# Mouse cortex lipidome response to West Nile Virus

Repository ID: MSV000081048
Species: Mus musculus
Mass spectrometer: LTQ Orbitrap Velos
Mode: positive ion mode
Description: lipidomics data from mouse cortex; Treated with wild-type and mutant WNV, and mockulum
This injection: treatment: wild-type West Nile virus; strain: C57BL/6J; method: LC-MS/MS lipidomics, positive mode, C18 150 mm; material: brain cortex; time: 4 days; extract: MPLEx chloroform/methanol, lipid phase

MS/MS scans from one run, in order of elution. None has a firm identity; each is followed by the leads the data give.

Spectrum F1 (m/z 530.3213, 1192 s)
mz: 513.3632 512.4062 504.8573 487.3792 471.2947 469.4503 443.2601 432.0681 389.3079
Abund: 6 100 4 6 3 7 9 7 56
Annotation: Tentative composition C27H49NO7P+.

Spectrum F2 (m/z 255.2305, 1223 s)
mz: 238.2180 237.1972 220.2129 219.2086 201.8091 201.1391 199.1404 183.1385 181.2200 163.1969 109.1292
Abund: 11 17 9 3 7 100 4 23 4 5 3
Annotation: Composition C16H31O2+; not identified further. A better scan would help confirm this. Some main peaks are unassigned, so the spectrum may be mixed.

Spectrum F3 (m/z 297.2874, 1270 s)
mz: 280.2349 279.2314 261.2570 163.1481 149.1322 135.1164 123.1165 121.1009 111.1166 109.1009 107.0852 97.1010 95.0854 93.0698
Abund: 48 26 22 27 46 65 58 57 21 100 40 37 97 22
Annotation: Small ions: 97.1010 C7H13+, 95.0854 C7H11+, 93.0698 C7H9+. Tentative formulas, best first: C18H37N2O+ (score 0.14, explains 72%).

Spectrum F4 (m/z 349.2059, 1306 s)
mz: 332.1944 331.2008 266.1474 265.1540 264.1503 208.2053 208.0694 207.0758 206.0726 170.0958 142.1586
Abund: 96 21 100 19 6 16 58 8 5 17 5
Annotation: Small ions: 170.0958 C12H12N+, 142.1586 C9H20N+.

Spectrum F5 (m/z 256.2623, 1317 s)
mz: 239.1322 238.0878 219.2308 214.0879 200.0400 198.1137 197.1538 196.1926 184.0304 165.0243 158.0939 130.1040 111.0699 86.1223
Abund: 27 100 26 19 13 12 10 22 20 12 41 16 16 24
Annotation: Tentative composition C16H34NO+.

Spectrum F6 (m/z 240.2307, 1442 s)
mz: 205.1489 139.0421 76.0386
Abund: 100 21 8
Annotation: Tentative composition C15H30NO+. Some main peaks are unassigned, so the spectrum may be mixed.

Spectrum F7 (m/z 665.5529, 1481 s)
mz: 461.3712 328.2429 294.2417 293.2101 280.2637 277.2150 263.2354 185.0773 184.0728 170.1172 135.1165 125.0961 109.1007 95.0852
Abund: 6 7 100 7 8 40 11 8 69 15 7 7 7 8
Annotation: Small ions: 170.1172 C9H16NO2+, 135.1165 C10H15+, 125.0961 C8H13O+, 109.1007 C8H13+, 95.0852 C7H11+.

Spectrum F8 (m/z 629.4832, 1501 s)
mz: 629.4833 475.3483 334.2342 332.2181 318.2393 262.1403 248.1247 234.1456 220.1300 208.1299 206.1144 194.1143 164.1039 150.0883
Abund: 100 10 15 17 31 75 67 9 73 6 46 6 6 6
label: [C36H66N2NaO5+ (precursor)] [C26H48N2NaO4+] [C18H33NNaO3+] [C18H31NNaO3+] [C18H33NNaO2+] [C13H21NNaO3+] [C12H19NNaO3+] [C12H21NNaO2+] [C11H19NNaO2+] [C10H19NNaO2+] [C10H17NNaO2+] [C9H17NNaO2+] [C8H15NNaO+] [C7H13NNaO+]
Annotation: Likely formula C36H66N2O5 ([M+Na]+, ion C36H66N2NaO5+). Confidence 0.78.

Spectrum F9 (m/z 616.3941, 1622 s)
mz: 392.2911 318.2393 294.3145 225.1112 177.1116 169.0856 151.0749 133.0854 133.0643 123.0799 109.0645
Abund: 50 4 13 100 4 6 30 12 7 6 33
label: [C20H43NO4P+] - [C20H40N+] [C12H17O4+] - [C9H13O3+] [C9H11O2+] - [C9H9O+] [C8H11O+] [C7H9O+]
Annotation: Tentative composition C32H59NO8P+.

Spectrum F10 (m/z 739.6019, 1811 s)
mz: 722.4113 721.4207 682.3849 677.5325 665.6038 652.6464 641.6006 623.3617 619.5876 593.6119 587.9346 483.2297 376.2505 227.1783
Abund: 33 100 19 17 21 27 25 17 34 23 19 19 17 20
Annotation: Precursor loses C2H2O3 to 665.6038.

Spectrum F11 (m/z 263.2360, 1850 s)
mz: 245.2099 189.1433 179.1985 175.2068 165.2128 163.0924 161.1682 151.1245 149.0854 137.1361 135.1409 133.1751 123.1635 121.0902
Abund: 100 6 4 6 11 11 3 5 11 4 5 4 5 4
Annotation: Tentative composition C18H31O+. A better scan would help confirm this. Some main peaks are unassigned, so the spectrum may be mixed.

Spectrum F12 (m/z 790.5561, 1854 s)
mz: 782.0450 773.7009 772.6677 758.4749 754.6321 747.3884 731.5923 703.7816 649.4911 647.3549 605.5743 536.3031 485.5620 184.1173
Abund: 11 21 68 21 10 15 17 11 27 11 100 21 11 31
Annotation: Tentative composition C42H81NO10P+.

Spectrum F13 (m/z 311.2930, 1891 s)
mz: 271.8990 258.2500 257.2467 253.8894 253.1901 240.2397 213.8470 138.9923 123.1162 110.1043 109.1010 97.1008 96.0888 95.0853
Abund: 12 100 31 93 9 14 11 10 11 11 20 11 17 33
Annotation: Composition C20H39O2+; not identified further. Possibly formed in the source. Some main peaks are unassigned, so the spectrum may be mixed.

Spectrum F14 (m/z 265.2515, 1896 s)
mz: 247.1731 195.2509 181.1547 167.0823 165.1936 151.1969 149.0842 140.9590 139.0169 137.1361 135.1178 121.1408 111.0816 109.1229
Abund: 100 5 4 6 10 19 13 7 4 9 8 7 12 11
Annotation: Tentative composition C18H33O+. Another ion of the same compound would help confirm this. Some main peaks are unassigned, so the spectrum may be mixed.

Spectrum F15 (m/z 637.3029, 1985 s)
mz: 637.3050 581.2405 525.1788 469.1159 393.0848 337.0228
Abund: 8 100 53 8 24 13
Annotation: Precursor loses C4H8 to 581.2405. Tentative formulas, best first: C27H50NaO15+ (score 0.24, explains 96%).

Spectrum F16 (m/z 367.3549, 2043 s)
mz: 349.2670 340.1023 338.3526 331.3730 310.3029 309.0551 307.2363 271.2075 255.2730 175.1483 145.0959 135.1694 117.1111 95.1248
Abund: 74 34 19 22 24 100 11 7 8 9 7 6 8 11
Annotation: Tentative composition C24H47O2+. Some main peaks are unassigned, so the spectrum may be mixed.

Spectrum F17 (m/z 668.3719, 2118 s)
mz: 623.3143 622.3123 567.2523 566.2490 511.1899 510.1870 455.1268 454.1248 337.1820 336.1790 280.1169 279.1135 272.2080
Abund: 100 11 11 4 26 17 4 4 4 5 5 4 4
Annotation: Precursor loses C2H7N to 623.3143. Tentative formulas, best first: C31H59NO12P+ (score 0.29, explains 79%); C36H55NNaO9+ (score 0.10, explains 82%).

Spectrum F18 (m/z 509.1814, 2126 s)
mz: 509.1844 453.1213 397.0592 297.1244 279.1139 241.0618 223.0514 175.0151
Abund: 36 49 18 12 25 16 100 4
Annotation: Reads as metal adduct ion. Confidence 0.66.

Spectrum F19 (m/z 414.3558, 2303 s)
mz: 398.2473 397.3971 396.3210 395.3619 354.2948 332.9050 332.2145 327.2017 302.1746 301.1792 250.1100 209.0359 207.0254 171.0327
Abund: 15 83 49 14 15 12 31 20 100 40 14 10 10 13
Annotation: Tentative composition C24H48NO4+.

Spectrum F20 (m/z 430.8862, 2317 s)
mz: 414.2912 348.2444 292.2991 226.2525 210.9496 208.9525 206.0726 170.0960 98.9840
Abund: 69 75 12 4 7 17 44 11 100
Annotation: Reads as inorganic or metal-containing ion. A better scan would help confirm this. Confidence 0.78.

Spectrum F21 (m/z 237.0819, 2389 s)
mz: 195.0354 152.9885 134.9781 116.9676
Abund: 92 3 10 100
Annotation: Reads as calcium adduct ion (CaC8H21O3S+). Confidence 0.93.

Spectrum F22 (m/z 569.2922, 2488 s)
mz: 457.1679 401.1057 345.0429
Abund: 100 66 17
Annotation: Tentative formulas, best first: C29H45O11+ (score 0.73, explains 90%). If right, neutral C29H44O11, [M+H]+. If C29H45O11+: assigned ions: 457.1679 C21H29O11+, 401.1057 C17H21O11+, 345.0429 C13H13O11+.

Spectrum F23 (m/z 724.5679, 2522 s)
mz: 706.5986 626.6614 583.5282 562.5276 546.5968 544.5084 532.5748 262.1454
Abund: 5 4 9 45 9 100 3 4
label: - - [C36H71O5+] - [C38H76N+] [C36H66NO2+] - -
Annotation: A weak lead: HexCer 36:3;O2, C42H77NO8, [M+H]+. Confidence 0.70.

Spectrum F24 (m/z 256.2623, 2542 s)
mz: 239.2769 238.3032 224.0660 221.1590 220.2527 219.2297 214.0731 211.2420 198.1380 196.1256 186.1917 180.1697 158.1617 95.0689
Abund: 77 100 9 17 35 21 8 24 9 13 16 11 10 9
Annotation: Tentative composition C16H34NO+.

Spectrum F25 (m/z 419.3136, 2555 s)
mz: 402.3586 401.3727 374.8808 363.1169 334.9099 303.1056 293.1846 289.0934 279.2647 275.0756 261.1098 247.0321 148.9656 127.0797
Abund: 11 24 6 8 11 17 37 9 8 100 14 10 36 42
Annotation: Composition C26H43O4+; not identified further. A better scan would help confirm this. Some main peaks are unassigned, so the spectrum may be mixed.

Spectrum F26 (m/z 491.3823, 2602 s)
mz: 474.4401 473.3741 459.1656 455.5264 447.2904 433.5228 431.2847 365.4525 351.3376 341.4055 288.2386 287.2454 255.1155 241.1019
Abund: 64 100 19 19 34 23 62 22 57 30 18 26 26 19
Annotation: Tentative composition C29H51N2O4+.

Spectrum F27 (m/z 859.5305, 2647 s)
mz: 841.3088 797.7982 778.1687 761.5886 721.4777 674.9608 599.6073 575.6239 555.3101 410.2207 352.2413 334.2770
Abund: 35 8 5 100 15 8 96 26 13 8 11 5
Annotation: Tentative composition C45H80O13P+. A better scan would help confirm this.

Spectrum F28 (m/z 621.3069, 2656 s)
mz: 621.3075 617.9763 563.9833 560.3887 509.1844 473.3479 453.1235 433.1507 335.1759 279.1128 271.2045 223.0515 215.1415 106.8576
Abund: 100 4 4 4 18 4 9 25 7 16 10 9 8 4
label: [C33H51O7P2+ (precursor)] - - - [C25H35O7P2+] - [C21H27O7P2+] [C19H31O7P2+] [C19H28O3P+] [C15H20O3P+] [C19H27O+] [C11H12O3P+] [C15H19O+] -
Annotation: Tentative composition C33H51O7P2+. Confidence 0.53.
Candidates for C33H50O7P2 [M+H]+, with the chance of each: 7% CC(C)(C)c1ccc(OP2OCC3(CO2)COP(=O)(Oc2ccc(C(C)(C)C)cc2C(C)(C)C)OC3)c(C(C)(C)C)c1; 6% CC(C)(C)c1ccc(OP2OCC3(CO2)COP(Oc2c(O)cc(C(C)(C)C)cc2C(C)(C)C)OC3)c(C(C)(C)C)c1 (in silico); 87% not listed

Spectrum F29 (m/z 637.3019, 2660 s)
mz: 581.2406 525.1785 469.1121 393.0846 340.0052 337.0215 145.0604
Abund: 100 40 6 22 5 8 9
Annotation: Precursor loses C4H8 to 581.2406. Small ions: 145.0604 C5H9N2O3+.
